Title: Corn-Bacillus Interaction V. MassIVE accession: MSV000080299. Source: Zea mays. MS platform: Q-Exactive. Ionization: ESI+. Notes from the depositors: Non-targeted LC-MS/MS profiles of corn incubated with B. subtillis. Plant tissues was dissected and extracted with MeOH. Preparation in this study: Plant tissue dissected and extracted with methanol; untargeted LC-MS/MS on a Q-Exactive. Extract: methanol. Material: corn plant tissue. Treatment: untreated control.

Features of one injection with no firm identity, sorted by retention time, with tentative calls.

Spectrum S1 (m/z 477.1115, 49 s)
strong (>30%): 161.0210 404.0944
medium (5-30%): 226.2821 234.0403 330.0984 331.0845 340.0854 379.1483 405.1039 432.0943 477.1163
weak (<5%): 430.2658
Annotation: Candidate ion formulas, none certain: C23H20F3N2O4S+ (86% of fragment height).

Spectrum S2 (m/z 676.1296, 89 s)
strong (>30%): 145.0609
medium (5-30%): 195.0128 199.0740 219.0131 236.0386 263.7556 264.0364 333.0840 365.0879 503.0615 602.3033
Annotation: Candidate ion formulas, none certain: C25H30N3O17S+ (88% of fragment height). If right, neutral C25H29N3O17S, [M+H]+. Assuming C25H30N3O17S+: main product ions: 503.0615 C18H19N2O13S+, 264.0364 C8H10NO9+, 236.0386 C11H10NO3S+, 219.0131 C7H7O8+, 195.0128 C5H7O8+, 145.0609 C5H9N2O3+.

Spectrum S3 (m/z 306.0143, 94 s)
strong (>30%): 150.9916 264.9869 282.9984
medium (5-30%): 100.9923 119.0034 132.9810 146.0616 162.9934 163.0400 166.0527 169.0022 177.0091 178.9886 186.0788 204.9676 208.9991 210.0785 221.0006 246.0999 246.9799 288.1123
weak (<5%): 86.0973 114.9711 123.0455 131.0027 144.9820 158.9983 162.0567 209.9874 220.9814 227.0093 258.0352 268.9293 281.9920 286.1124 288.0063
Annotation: Likely iron adduct ion: FeC6H15N2O7Na+.

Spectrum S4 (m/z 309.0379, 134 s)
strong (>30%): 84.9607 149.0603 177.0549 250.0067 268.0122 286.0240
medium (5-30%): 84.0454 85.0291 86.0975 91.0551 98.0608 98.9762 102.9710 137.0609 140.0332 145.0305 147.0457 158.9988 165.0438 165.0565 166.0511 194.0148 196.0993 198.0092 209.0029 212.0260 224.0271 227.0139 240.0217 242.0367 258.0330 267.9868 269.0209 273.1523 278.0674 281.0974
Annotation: Low-mass fragments fit 98.0608 C5H8NO+, 91.0551 C7H7+, 85.0291 C4H5O2+.

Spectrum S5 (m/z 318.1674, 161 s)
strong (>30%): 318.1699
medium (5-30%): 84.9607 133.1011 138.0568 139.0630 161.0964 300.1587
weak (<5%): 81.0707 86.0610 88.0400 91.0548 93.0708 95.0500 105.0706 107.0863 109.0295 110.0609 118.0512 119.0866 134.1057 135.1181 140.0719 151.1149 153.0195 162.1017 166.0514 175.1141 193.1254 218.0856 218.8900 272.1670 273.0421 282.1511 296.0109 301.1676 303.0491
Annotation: Low-mass fragments fit 133.1011 C10H13+, 110.0609 C6H8NO+, 107.0863 C8H11+, 105.0706 C8H9+, 95.0500 C6H7O+, 91.0548 C7H7+, 88.0400 C3H6NO2+, 81.0707 C6H9+.

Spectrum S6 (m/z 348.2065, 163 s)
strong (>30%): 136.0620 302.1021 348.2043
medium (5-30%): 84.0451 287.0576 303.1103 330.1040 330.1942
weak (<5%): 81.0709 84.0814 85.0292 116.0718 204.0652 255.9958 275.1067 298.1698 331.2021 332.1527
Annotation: Low-mass fragments fit 136.0620 C5H6N5+, 84.0451 C4H6NO+. Commonly read as 136.0620 (protonated adenine), though other structures fit.

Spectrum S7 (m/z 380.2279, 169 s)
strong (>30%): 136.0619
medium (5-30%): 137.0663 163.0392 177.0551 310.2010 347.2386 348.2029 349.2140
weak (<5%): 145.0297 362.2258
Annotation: Best ion formula, uncertain: C17H34NO8+. Another ion of the same compound would help confirm this.

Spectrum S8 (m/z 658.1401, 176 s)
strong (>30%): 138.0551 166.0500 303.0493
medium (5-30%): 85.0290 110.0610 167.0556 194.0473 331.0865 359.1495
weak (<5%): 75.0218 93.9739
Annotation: Low-mass fragments fit 138.0551 C7H8NO2+, 85.0290 C4H5O2+.

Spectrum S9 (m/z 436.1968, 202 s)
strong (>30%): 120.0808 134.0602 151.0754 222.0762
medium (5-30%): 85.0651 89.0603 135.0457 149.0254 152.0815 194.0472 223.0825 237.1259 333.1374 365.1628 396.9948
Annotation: Best ion formula, uncertain: C22H30NO8+. Another ion of the same compound would help confirm this.
Peak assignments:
333.1374 = C21H19NO3+•
222.0762 = C11H12NO4+
151.0754 = C9H11O2+
89.0603 = C4H9O2+
85.0651 = C5H9O+

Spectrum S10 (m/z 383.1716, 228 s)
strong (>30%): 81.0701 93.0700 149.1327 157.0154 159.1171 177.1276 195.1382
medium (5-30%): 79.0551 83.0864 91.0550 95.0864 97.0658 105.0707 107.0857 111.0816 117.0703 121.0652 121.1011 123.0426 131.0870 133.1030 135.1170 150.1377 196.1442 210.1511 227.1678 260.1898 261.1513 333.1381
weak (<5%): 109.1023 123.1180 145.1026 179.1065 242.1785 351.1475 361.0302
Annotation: C19H27O8+; most likely C19H26O8 as [M+H]+. No structure assigned.
Peak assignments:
195.1382 = C12H19O2+
179.1065 = C11H15O2+
177.1276 = C12H17O+
159.1171 = C12H15+
149.1327 = C11H17+
135.1170 = C10H15+
121.1011 = C9H13+
121.0652 = C8H9O+
117.0703 = C9H9+
107.0857 = C8H11+
105.0707 = C8H9+
97.0658 = C6H9O+
95.0864 = C7H11+
93.0700 = C7H9+
91.0550 = C7H7+
83.0864 = C6H11+
81.0701 = C6H9+
79.0551 = C6H7+

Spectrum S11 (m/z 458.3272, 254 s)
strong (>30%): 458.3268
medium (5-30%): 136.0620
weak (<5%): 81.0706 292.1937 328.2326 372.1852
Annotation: Low-mass fragments fit 136.0620 C5H6N5+, 81.0706 C6H9+. Commonly read as 136.0620 (protonated adenine), though other structures fit.

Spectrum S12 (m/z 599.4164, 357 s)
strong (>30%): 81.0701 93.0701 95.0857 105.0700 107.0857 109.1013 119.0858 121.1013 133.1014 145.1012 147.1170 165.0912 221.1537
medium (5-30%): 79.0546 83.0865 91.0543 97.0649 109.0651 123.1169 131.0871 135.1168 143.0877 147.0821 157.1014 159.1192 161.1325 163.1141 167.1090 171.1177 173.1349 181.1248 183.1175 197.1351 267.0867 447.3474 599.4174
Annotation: Candidate ion formulas, none certain: C33H59O9+ (96% of fragment height). If right, neutral C33H58O9, [M+H]+. Assuming C33H59O9+: assigned ions: 447.3474 C28H47O4+, 267.0867 C13H15O6+, 221.1537 C14H21O2+, 183.1175 C14H15+, 171.1177 C13H15+, 165.0912 C10H13O2+, 161.1325 C12H17+, 157.1014 C12H13+, 147.1170 C11H15+, 145.1012 C11H13+, 135.1168 C10H15+, 133.1014 C10H13+, 123.1169 C9H15+, 121.1013 C9H13+, 119.0858 C9H11+, 109.1013 C8H13+, 109.0651 C7H9O+, 107.0857 C8H11+, 105.0700 C8H9+, 97.0649 C6H9O+, 95.0857 C7H11+, 93.0701 C7H9+, 91.0543 C7H7+, 83.0865 C6H11+, 81.0701 C6H9+, 79.0546 C6H7+.

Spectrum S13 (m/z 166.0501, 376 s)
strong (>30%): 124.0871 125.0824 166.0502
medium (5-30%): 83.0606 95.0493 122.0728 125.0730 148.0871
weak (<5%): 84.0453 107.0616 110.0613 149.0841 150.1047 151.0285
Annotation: Best ion formula, uncertain: C8H8NO3+. The call may need more than this one scan. Some main peaks are unassigned, so the spectrum may be mixed.
